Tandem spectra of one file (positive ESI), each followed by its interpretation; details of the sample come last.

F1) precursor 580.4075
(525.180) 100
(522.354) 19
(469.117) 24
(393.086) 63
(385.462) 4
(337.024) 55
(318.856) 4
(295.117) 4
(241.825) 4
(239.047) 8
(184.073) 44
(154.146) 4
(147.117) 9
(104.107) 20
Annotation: Tentative composition C28H59N3O7P+. This scan alone may not settle the call. Much of the strong signal is not assigned to this ion. Observed at 467 s.

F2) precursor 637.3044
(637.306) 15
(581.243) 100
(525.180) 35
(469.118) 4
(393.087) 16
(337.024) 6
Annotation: Tentative composition C33H51O8P2+. Another ion of the same compound would help confirm this. (p = 0.66). Observed at 469 s.
Fragment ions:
637.306 C33H51O8P2+ (precursor)
581.243 C29H43O8P2+ (C4H8 lost)
525.180 C25H35O8P2+
393.087 C15H23O8P2+
337.024 C11H15O8P2+

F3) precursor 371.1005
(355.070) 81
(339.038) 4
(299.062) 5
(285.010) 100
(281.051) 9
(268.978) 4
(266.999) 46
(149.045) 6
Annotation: Likely siloxane background ion. This scan alone may not settle the call. (p = 0.93). Observed at 470 s.

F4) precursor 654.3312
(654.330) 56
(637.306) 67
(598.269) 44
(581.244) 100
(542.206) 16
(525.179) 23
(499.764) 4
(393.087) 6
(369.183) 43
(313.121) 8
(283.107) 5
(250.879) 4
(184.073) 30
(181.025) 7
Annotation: Tentative composition C33H54NO8P2+. This scan alone may not settle the call. (p = 0.69). Observed at 470 s.
Fragment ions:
654.330 C33H54NO8P2+ (precursor)
637.306 C33H51O8P2+ (NH3 lost)
598.269 C29H46NO8P2+ (C4H8 lost)
581.244 C29H43O8P2+ (C4H11N lost)
542.206 C25H38NO8P2+
525.179 C25H35O8P2+
393.087 C15H23O8P2+
369.183 C19H30O5P+
184.073 C5H15NO4P+

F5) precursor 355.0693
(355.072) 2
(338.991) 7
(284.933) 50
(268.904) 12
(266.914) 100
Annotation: Likely inorganic or metal-containing ion. (p = 0.80). Observed at 472 s.

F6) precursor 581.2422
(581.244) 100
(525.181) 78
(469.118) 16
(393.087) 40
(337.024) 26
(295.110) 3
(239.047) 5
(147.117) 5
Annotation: Mass differences fit C4H8 to 525.181. Fragments with one fitting formula: 147.117 C11H15+. Formula: undetermined. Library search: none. Observed at 476 s.

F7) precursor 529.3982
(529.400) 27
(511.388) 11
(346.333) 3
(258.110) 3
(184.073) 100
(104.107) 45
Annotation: Mass differences fit H2O to 511.388. Fragments with one fitting formula: 104.107 C5H14NO+. Commonly read as 104.107 (choline), though other structures fit. Formula candidates: C25H58N2O7P+ 0.24. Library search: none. Observed at 482 s.

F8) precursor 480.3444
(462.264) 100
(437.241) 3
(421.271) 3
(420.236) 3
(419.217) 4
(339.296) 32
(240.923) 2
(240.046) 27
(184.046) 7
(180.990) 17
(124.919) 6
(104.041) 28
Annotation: Tentative composition C24H51NO6P+. This scan alone may not settle the call. Much of the strong signal is not assigned to this ion. Observed at 488 s.

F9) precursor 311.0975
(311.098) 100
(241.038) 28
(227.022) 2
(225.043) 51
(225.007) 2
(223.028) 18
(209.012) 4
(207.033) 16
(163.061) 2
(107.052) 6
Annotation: Likely siloxane background ion. (p = 0.95). Observed at 490 s.

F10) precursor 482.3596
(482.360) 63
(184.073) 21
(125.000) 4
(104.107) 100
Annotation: Likely the lipid LPC O-16:0 (C24H52NO6P, [M+H]+). (p = 0.84). Observed at 493 s.
Fragment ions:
482.360 C24H53NO6P+ (precursor)
184.073 C5H15NO4P+
125.000 C2H6O4P+
104.107 C5H14NO+

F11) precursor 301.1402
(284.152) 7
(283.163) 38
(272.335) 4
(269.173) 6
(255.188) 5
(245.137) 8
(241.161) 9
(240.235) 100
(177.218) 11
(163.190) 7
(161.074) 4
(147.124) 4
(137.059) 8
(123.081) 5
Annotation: Ion formula C16H22NaO4+; adduct and structure open. Another ion of the same compound would help confirm this. Much of the strong signal is not assigned to this ion. Observed at 500 s.

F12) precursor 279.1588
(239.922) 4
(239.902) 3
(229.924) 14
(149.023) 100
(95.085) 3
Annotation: Likely formula C16H22O4 ([M+H]+, ion C16H23O4+). (p = 0.92). Observed at 504 s.
Candidates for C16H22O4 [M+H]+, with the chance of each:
Dibutyl phthalate, CCCCOC(=O)c1ccccc1C(=O)OCCCC (0.30)
Diisobutyl phthalate, CC(C)COC(=O)c1ccccc1C(=O)OCC(C)C (0.08)
MEHP, CCCCC(CC)COC(=O)c1ccccc1C(=O)O (0.05)
Octyl hydrogen phthalate, CCCCCCCCOC(=O)c1ccccc1C(=O)O (0.05)
not listed (0.52)
Fragment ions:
149.023 C8H5O3+

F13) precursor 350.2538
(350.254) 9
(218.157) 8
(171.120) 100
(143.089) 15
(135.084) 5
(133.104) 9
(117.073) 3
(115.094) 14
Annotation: Formula candidates: C18H40NOS2+ 0.18. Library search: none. Observed at 506 s.

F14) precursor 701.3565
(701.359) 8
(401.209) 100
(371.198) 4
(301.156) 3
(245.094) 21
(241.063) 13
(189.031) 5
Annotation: Tentative composition C35H59O10P2+. (p = 0.75). Observed at 513 s.
Fragment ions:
701.359 C35H59O10P2+ (precursor)
401.209 C20H34O6P+
245.094 C11H18O4P+
241.063 C11H14O4P+
189.031 C7H10O4P+

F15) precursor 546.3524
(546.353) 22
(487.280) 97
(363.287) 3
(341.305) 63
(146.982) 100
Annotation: Likely the lipid LPC 18:0 (C26H54NO7P, [M+Na]+). (p = 0.74). Observed at 521 s.
Fragment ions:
546.353 C26H54NNaO7P+ (precursor)
487.280 C23H45NaO7P+ (C3H9N lost)
341.305 C21H41O3+
146.982 C2H5NaO4P+

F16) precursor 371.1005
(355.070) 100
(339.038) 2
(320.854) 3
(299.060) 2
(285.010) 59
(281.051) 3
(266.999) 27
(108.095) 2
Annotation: Likely siloxane background ion. This scan alone may not settle the call. (p = 0.93). Observed at 526 s.

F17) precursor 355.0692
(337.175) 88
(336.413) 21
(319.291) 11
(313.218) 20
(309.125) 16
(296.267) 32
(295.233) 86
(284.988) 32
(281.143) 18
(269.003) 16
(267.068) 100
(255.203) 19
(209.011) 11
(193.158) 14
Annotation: Likely siloxane background ion. This scan alone may not settle the call. (p = 0.93). Observed at 529 s.

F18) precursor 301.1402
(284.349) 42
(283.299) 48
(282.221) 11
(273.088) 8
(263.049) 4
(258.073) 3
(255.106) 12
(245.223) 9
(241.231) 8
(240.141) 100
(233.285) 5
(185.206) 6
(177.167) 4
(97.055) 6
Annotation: Ion formula C16H22NaO4+; adduct and structure open. This scan alone may not settle the call. Much of the strong signal is not assigned to this ion. Observed at 531 s.

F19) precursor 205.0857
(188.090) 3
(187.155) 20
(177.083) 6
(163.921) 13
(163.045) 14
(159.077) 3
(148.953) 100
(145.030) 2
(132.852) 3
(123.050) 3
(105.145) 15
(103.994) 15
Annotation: Tentative composition C12H13O3+. This scan alone may not settle the call. Much of the strong signal is not assigned to this ion. Observed at 534 s.

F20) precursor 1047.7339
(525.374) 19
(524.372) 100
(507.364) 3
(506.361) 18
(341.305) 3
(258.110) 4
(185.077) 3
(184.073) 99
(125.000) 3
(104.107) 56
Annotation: Ion formula C52H109N2O14P2+; adduct and structure open. Class: Glycerophospholipids. (p = 0.99). Observed at 544 s.
Fragment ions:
184.073 C5H15NO4P+
104.107 C5H14NO+

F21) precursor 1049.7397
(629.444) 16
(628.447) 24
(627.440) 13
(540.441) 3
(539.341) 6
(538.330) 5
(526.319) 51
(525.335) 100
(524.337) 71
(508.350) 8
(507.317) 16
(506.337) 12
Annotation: Ion formula C52H109N2O14P2+; adduct and structure open. The selected precursor is its M+2 isotope peak. Observed at 547 s.

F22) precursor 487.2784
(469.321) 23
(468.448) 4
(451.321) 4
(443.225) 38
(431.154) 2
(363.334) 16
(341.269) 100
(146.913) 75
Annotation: Tentative composition C23H45NaO7P+. This scan alone may not settle the call. Observed at 548 s.

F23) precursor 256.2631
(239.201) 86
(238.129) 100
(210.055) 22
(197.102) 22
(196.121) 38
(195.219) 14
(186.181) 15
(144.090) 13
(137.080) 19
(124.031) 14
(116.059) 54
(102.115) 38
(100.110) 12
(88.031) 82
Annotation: Tentative composition C16H34NO+. This scan alone may not settle the call. Much of the strong signal is not assigned to this ion. Observed at 552 s.

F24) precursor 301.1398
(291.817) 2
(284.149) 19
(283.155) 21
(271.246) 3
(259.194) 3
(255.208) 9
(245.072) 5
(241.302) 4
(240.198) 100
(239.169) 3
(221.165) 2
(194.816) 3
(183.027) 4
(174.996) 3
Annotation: Ion formula C16H22NaO4+; adduct and structure open. Another ion of the same compound would help confirm this. Much of the strong signal is not assigned to this ion. Observed at 553 s.

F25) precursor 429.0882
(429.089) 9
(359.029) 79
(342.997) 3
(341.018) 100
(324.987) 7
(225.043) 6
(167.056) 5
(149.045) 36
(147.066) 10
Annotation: Likely siloxane background ion. (p = 0.95). Observed at 559 s.

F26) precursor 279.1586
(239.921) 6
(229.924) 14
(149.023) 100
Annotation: Likely formula C16H22O4 ([M+H]+, ion C16H23O4+). (p = 0.92). Observed at 563 s.
Candidates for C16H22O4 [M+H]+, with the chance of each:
Dibutyl phthalate, CCCCOC(=O)c1ccccc1C(=O)OCCCC (0.30)
Diisobutyl phthalate, CC(C)COC(=O)c1ccccc1C(=O)OCC(C)C (0.08)
MEHP, CCCCC(CC)COC(=O)c1ccccc1C(=O)O (0.05)
Octyl hydrogen phthalate, CCCCCCCCOC(=O)c1ccccc1C(=O)O (0.05)
not listed (0.52)
Fragment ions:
149.023 C8H5O3+

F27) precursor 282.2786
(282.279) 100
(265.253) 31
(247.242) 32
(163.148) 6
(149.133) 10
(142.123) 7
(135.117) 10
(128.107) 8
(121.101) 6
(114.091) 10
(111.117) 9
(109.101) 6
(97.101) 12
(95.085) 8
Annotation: A weak lead: FA 18:1 amide, C18H35NO, [M+H]+. (p = 0.50). Observed at 570 s.
Fragment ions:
282.279 C18H36NO+ (precursor)
265.253 C18H33O+ (NH3 lost)
247.242 C18H31+ (H2O + NH3 lost)
149.133 C11H17+
142.123 C8H16NO+
135.117 C10H15+
128.107 C7H14NO+
121.101 C9H13+
114.091 C6H12NO+
111.117 C8H15+
109.101 C8H13+
97.101 C7H13+
95.085 C7H11+

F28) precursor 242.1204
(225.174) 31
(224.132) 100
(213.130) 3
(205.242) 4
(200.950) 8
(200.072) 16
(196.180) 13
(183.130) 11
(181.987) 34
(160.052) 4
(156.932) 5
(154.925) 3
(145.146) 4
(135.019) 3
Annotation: Tentative composition C12H20NO2S+. This scan alone may not settle the call. Much of the strong signal is not assigned to this ion. Observed at 573 s.

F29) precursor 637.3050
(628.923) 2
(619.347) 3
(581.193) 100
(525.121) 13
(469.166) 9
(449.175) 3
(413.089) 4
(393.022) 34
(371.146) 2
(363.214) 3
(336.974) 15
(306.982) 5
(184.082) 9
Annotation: Tentative composition C33H51O8P2+. This scan alone may not settle the call. Much of the strong signal is not assigned to this ion. Observed at 577 s.

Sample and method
Organism or sample type: Homo sapiens
Instrument: LTQ Velos ETD
Method: LC-MS/MS lipidomics positive mode
Material: blood plasma
Clinical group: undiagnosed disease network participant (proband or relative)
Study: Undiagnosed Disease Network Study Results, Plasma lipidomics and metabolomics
